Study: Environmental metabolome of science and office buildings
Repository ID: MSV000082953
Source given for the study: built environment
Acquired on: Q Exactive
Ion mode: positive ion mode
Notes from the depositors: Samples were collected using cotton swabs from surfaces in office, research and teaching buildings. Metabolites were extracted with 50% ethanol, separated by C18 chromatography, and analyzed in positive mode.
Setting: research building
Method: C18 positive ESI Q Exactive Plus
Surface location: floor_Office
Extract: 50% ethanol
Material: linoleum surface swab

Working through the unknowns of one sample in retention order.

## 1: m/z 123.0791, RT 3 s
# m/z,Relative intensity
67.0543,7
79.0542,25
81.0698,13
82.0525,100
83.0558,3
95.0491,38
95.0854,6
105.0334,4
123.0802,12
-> Composition C8H11O+; not identified further.

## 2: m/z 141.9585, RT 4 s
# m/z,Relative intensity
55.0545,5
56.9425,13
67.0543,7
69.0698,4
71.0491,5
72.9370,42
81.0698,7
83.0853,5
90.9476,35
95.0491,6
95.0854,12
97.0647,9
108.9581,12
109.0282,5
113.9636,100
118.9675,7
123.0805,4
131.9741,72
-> Reads as inorganic or metal-containing ion. Confidence 0.80.

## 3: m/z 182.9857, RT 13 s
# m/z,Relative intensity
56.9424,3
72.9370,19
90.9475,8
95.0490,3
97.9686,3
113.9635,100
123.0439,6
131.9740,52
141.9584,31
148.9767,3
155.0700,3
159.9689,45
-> Reads as inorganic or metal-containing ion. Confidence 0.80.

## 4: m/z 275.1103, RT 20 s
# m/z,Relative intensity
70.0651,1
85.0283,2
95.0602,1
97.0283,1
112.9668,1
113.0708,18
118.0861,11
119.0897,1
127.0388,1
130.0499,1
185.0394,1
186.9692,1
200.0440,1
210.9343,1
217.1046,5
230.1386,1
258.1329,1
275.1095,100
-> Low-mass fragments fit 118.0861 C5H12NO2+, 113.0708 C5H9N2O+, 95.0602 C5H7N2+, 85.0283 C4H5O2+. No confident formula. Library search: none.

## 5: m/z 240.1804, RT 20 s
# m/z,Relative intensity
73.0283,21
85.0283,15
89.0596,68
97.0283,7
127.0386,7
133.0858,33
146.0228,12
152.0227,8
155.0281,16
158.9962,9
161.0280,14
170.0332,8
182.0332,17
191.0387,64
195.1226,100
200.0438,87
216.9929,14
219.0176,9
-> Ion formula probably C10H26NO5+. Much of the strong signal is not assigned to this ion.

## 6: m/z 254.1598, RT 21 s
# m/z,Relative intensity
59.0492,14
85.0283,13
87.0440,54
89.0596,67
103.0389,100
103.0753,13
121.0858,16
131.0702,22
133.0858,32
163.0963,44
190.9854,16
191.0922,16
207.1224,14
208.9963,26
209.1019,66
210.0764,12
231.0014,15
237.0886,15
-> C10H24NO6+; most likely C10H20O6 as [M+NH4]+. No structure assigned. Confidence 0.88.
Annotated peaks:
  209.1019 = C8H17O6+ (C2H7N lost)
  207.1224 = C9H19O5+ (CH5NO lost)
  191.0922 = C8H15O5+ (C2H9NO lost)
  163.0963 = C7H15O4+ (C3H9NO2 lost)
  133.0858 = C6H13O3+
  131.0702 = C6H11O3+
  121.0858 = C5H13O3+
  103.0753 = C5H11O2+
  103.0389 = C4H7O3+
  89.0596 = C4H9O2+
  87.0440 = C4H7O2+
  85.0283 = C4H5O2+
  59.0492 = C3H7O+

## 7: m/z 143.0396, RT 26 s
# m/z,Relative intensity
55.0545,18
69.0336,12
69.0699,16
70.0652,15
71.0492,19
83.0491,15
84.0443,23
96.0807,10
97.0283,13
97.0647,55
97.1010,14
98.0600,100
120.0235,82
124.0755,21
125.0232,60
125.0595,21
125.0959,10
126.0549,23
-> Low-mass fragments fit 98.0600 C5H8NO+, 97.0647 C6H9O+, 84.0443 C4H6NO+, 83.0491 C5H7O+, 71.0492 C4H7O+, 70.0652 C4H8N+, 69.0699 C5H9+, 69.0336 C4H5O+. No confident formula. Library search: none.

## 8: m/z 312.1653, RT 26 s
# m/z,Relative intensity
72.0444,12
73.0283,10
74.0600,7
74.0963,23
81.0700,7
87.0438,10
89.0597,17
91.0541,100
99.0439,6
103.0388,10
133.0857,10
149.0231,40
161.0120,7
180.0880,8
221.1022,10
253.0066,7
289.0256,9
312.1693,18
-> Ion formula probably C12H26NO8+. This scan alone may not settle the call. Confidence 0.80.
Annotated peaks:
  221.1022 = C9H17O6+ (C3H9NO2 lost)
  149.0231 = C8H5O3+
  133.0857 = C6H13O3+
  103.0388 = C4H7O3+
  99.0439 = C5H7O2+
  91.0541 = C7H7+
  89.0597 = C4H9O2+
  87.0438 = C4H7O2+
  81.0700 = C6H9+
  74.0963 = C4H12N+
  74.0600 = C3H8NO+
  73.0283 = C3H5O2+
  72.0444 = C3H6NO+
